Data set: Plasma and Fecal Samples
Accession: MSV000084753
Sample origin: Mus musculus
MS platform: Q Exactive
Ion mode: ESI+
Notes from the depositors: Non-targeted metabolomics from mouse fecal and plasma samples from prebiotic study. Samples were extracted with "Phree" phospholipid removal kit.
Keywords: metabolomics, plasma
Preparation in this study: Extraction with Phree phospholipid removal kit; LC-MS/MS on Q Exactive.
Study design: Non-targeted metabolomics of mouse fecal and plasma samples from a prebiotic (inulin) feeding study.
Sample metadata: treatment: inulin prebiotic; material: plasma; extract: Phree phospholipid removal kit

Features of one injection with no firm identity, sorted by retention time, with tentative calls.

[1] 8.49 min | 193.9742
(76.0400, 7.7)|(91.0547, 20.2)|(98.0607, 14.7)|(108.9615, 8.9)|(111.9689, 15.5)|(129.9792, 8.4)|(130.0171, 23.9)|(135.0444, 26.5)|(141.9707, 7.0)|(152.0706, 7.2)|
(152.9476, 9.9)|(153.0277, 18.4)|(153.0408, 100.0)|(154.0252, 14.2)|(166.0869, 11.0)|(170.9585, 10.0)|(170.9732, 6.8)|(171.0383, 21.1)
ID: Not annotated.

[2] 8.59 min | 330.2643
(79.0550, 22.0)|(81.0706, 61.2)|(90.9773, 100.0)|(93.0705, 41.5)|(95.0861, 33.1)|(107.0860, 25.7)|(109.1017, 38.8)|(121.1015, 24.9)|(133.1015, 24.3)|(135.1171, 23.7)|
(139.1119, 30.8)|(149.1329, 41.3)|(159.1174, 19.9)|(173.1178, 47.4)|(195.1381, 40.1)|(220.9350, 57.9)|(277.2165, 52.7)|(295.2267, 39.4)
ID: Likely formula C18H32O4 ([M+NH4]+, ion C18H36NO4+). Confidence 0.96.
Peak assignments: 295.2267 C18H31O3+; 277.2165 C18H29O2+; 173.1178 C9H17O3+; 159.1174 C12H15+; 149.1329 C11H17+; 139.1119 C9H15O+; 135.1171 C10H15+; 133.1015 C10H13+; 121.1015 C9H13+; 109.1017 C8H13+; 107.0860 C8H11+; 95.0861 C7H11+; 93.0705 C7H9+; 81.0706 C6H9+; 79.0550 C6H7+

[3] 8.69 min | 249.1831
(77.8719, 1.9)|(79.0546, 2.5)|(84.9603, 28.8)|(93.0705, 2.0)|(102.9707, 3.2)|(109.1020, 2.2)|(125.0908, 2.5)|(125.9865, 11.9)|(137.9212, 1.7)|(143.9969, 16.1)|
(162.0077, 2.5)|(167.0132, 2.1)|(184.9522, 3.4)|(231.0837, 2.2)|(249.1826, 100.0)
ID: By mass alone: 109.1020 C8H13+.

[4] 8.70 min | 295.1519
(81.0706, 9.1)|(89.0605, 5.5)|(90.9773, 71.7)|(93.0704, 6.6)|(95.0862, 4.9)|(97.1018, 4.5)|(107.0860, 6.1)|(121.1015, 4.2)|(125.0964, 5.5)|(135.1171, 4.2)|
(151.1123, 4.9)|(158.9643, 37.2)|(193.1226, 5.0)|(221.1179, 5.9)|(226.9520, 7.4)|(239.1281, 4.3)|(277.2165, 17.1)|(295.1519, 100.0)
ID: By mass alone: 151.1123 C10H15O+, 135.1171 C10H15+, 125.0964 C8H13O+, 121.1015 C9H13+, 107.0860 C8H11+, 97.1018 C7H13+, 95.0862 C7H11+, 93.0704 C7H9+, 89.0605 C4H9O2+, 81.0706 C6H9+.

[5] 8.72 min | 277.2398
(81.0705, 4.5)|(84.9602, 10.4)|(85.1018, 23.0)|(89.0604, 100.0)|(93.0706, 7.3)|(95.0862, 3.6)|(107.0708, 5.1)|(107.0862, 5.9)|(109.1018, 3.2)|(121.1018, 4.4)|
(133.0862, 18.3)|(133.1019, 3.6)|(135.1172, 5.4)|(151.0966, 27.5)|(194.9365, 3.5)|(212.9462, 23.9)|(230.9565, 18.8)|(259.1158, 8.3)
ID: By mass alone: 107.0708 C4H11O3+, 89.0604 C4H9O2+, 85.1018 C6H13+. Often a marker: 89.0604 (polyethylene glycol unit); isomers are possible.

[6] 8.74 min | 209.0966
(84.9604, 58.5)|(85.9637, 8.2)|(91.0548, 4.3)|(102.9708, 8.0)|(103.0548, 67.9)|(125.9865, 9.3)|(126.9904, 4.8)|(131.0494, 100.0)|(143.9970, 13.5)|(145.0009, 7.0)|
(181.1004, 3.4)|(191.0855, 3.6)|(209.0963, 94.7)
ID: [M+H]+ of C15H12O; best candidate, uncertain: Chalcone, O=C(C=Cc1ccccc1)c1ccccc1. Confidence 0.59.
Peak assignments: 209.0963 C15H13O+ (precursor); 131.0494 C9H7O+; 103.0548 C8H7+; 91.0548 C7H7+
Ranked candidates for C15H12O [M+H]+: Chalcone, O=C(C=Cc1ccccc1)c1ccccc1 59%; 3,3-diphenylprop-1-en-1-one, O=C=CC(c1ccccc1)c1ccccc1 5%; not listed 36%

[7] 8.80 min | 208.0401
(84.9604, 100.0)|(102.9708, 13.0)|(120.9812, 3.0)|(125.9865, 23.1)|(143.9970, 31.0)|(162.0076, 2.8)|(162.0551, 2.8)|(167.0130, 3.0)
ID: Probably not a sample metabolite as such: calcium adduct ion, CaC7H10N3O2+. Confidence 0.80.

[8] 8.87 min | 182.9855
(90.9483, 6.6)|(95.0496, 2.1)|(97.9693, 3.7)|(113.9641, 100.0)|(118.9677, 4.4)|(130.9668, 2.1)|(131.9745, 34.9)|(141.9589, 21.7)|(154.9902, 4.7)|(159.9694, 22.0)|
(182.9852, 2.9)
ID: Likely inorganic or metal-containing ion. Confidence 0.80.

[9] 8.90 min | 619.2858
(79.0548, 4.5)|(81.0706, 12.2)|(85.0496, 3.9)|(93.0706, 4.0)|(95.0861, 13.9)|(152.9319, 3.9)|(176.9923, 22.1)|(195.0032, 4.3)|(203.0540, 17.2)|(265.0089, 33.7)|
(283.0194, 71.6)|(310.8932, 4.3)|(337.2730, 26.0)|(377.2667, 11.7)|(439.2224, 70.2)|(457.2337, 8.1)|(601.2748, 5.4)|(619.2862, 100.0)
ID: Tentatively the lipid LPI 18:2 (C27H49O12P, [M+Na]+). Confidence 0.63.
Peak assignments: 619.2862 C27H49NaO12P+ (precursor); 601.2748 C27H47NaO11P+; 457.2337 C21H39NaO7P+; 439.2224 C21H37NaO6P+; 377.2667 C21H38NaO4+; 337.2730 C19H38NaO3+; 283.0194 C6H13NaO9P+; 265.0089 C6H11NaO8P+; 203.0540 C6H12NaO6+; 195.0032 C3H9NaO6P+; 176.9923 C3H7NaO5P+; 95.0861 C7H11+; 93.0706 C7H9+; 81.0706 C6H9+; 79.0548 C6H7+

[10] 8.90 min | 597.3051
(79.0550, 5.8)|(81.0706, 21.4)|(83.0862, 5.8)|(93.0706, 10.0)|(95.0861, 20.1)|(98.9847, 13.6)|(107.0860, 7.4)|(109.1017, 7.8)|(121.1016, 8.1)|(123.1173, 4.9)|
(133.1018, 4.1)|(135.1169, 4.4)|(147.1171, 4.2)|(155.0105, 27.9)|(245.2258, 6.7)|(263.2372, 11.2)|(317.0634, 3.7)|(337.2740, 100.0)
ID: Tentatively the lipid LPI 18:2 (C27H49O12P, [M+H]+). Confidence 0.65.
Peak assignments: 337.2740 C21H37O3+; 263.2372 C18H31O+; 155.0105 C3H8O5P+; 147.1171 C11H15+; 135.1169 C10H15+; 133.1018 C10H13+; 123.1173 C9H15+; 121.1016 C9H13+; 109.1017 C8H13+; 107.0860 C8H11+; 98.9847 H4O4P+; 95.0861 C7H11+; 93.0706 C7H9+; 83.0862 C6H11+; 81.0706 C6H9+; 79.0550 C6H7+

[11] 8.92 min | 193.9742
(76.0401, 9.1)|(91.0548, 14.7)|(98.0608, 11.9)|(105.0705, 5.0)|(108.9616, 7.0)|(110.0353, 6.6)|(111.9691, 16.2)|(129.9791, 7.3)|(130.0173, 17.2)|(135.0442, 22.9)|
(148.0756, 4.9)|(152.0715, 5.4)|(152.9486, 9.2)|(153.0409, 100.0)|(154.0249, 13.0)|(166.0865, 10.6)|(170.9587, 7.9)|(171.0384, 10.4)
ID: Not annotated.

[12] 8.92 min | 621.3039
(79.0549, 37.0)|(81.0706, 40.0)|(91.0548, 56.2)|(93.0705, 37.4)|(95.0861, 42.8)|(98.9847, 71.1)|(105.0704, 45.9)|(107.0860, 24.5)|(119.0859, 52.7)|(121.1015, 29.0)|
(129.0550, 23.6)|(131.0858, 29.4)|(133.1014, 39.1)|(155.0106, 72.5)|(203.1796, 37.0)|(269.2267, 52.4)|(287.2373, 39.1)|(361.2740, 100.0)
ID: Tentatively the lipid LPI 20:4 (C29H49O12P, [M+H]+). Confidence 0.64.
Peak assignments: 361.2740 C23H37O3+; 287.2373 C20H31O+; 269.2267 C20H29+; 203.1796 C15H23+; 155.0106 C3H8O5P+; 133.1014 C10H13+; 131.0858 C10H11+; 129.0550 C6H9O3+; 121.1015 C9H13+; 119.0859 C9H11+; 107.0860 C8H11+; 105.0704 C8H9+; 98.9847 H4O4P+; 95.0861 C7H11+; 93.0705 C7H9+; 91.0548 C7H7+; 81.0706 C6H9+; 79.0549 C6H7+

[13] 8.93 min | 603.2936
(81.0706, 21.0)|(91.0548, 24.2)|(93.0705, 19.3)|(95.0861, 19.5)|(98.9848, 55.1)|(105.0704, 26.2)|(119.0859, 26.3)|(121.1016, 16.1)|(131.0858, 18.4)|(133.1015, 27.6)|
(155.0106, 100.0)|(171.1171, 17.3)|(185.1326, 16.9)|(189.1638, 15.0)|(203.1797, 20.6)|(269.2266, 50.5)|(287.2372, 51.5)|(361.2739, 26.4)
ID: Ion formula probably C29H48O11P+. Confidence 0.69.
Peak assignments: 361.2739 C23H37O3+; 287.2372 C20H31O+; 269.2266 C20H29+; 203.1797 C15H23+; 189.1638 C14H21+; 185.1326 C14H17+; 171.1171 C13H15+; 155.0106 C3H8O5P+; 133.1015 C10H13+; 131.0858 C10H11+; 121.1016 C9H13+; 119.0859 C9H11+; 105.0704 C8H9+; 98.9848 H4O4P+; 95.0861 C7H11+; 93.0705 C7H9+; 91.0548 C7H7+; 81.0706 C6H9+

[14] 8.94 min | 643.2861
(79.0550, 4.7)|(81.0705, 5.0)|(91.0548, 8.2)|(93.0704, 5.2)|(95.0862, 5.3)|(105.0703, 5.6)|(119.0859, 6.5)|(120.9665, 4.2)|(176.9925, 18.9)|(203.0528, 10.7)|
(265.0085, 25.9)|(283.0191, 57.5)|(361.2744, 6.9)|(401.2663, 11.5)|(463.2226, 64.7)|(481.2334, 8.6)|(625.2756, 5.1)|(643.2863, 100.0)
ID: Tentatively the lipid LPI 20:4 (C29H49O12P, [M+Na]+). Confidence 0.50.
Peak assignments: 643.2863 C29H49NaO12P+ (precursor); 625.2756 C29H47NaO11P+; 481.2334 C23H39NaO7P+; 463.2226 C23H37NaO6P+; 361.2744 C23H37O3+; 283.0191 C6H13NaO9P+; 265.0085 C6H11NaO8P+; 203.0528 C6H12NaO6+; 176.9925 C3H7NaO5P+; 119.0859 C9H11+; 105.0703 C8H9+; 95.0862 C7H11+; 93.0704 C7H9+; 91.0548 C7H7+; 81.0705 C6H9+; 79.0550 C6H7+

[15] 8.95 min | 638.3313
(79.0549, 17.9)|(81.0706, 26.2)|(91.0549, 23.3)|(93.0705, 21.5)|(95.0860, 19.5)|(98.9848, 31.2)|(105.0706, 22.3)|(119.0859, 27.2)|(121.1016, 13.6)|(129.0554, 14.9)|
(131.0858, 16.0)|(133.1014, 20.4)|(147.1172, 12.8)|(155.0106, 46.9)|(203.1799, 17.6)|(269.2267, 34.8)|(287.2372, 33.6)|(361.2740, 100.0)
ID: Tentatively the lipid LPI 20:4 (C29H49O12P, [M+NH4]+). Confidence 0.57.
Peak assignments: 361.2740 C23H37O3+; 287.2372 C20H31O+; 269.2267 C20H29+; 203.1799 C15H23+; 155.0106 C3H8O5P+; 147.1172 C11H15+; 133.1014 C10H13+; 131.0858 C10H11+; 129.0554 C6H9O3+; 121.1016 C9H13+; 119.0859 C9H11+; 105.0706 C8H9+; 98.9848 H4O4P+; 95.0860 C7H11+; 93.0705 C7H9+; 91.0549 C7H7+; 81.0706 C6H9+; 79.0549 C6H7+

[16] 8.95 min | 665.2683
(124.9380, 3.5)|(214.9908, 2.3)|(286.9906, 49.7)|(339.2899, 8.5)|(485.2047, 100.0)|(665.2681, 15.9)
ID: Tentative formulas, best first: C33H42N2NaO11+, score 0.13. Mass differences fit C6H12O6 to 485.2047.

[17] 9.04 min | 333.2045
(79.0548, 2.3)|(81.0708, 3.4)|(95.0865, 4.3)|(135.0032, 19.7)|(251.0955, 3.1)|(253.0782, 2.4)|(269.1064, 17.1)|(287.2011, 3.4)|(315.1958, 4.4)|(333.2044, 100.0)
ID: The ion is C18H30NaO4+. Another ion of the same compound would help confirm this.

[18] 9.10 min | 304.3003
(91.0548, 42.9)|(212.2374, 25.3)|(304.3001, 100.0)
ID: Benzododecinium, CCCCCCCCCCCC[N+](C)(C)Cc1ccccc1 or a close isomer (C21H38N, [M]+). Confidence 0.97.
Peak assignments: 304.3001 C21H38N+ (precursor); 212.2374 C14H30N+; 91.0548 C7H7+
Ranked candidates for C21H38N [M]+: Benzododecinium, CCCCCCCCCCCC[N+](C)(C)Cc1ccccc1 97%; not listed 3%

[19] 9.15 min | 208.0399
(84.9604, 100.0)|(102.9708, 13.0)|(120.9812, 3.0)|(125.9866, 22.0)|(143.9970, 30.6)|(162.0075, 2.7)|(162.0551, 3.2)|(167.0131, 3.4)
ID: Probably not a sample metabolite as such: calcium adduct ion, CaC7H10N3O2+. Confidence 0.80.

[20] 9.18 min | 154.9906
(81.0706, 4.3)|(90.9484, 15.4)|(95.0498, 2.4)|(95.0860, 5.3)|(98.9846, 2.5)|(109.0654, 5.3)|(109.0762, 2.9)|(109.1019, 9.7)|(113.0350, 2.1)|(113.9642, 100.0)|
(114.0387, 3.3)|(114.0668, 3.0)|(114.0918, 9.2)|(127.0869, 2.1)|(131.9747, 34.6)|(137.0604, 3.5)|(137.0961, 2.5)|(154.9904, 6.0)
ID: Probably not a sample metabolite as such: iron adduct ion, FeC4H7N2O+. Confidence 0.92.

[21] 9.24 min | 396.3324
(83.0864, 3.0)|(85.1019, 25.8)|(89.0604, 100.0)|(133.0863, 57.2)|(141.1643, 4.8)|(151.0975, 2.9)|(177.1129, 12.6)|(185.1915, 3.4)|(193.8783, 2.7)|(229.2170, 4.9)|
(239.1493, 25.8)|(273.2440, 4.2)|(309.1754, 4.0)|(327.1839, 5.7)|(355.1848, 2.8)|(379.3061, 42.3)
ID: Tentatively 2-[2-[2-[2-(2-decoxyethoxy)ethoxy]ethoxy]ethoxy]ethanol, CCCCCCCCCCOCCOCCOCCOCCOCCO or a related isomer (C20H42O6, [M+NH4]+). Likely class: Organooxygen compounds. Confidence 0.51.
Peak assignments: 379.3061 C20H43O6+; 239.1493 C10H23O6+; 177.1129 C8H17O4+; 141.1643 C10H21+; 133.0863 C6H13O3+; 89.0604 C4H9O2+; 85.1019 C6H13+
Ranked candidates for C20H42O6 [M+NH4]+: 2-[2-[2-[2-(2-decoxyethoxy)ethoxy]ethoxy]ethoxy]ethanol, CCCCCCCCCCOCCOCCOCCOCCOCCO 51%; CCCCC(C)CCCCOCCOCCOCCOCCOCCO 6%; CCCCCCC(C)CCOCCOCCOCCOCCOCCO 5%; CC(C)CCCCCCCOCCOCCOCCOCCOCCO 4%; CCCCCC(C)CCCOCCOCCOCCOCCOCCO 4%; not listed 30%

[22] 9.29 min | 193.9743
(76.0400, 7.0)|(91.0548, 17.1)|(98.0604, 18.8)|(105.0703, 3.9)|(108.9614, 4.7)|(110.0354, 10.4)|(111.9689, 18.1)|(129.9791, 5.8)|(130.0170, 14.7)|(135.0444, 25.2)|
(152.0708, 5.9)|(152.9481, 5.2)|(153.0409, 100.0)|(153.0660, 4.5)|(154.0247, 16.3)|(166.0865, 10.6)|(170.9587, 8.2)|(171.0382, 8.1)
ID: No annotation.

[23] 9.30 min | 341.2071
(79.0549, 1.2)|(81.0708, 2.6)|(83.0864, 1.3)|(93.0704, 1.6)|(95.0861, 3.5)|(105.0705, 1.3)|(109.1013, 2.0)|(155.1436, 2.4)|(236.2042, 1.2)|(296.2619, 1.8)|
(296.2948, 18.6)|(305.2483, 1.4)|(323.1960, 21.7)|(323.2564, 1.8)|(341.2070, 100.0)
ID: Ion formula probably C17H29N2O5+. The call may need more than this one scan.

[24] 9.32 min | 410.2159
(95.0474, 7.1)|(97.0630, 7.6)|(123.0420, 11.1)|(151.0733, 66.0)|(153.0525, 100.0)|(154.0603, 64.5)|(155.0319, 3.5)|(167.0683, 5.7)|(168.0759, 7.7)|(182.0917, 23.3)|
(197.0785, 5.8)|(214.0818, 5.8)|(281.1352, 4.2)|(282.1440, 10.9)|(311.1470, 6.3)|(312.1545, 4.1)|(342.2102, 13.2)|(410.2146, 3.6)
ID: Tentative formulas, best first: C19H33NNaO7+, score 0.15.

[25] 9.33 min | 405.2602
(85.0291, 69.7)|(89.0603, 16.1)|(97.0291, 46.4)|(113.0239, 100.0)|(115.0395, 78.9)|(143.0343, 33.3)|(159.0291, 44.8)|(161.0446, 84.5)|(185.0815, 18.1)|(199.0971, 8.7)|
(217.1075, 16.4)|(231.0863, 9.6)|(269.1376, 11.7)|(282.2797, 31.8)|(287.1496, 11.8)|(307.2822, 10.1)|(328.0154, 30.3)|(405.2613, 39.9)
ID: Mass differences fit H3PO4 to 307.2822. By mass alone: 159.0291 C6H7O5+, 143.0343 C6H7O4+, 115.0395 C5H7O3+, 113.0239 C5H5O3+, 97.0291 C5H5O2+, 89.0603 C4H9O2+, 85.0291 C4H5O2+. Often a marker: 89.0603 (polyethylene glycol unit); isomers are possible.
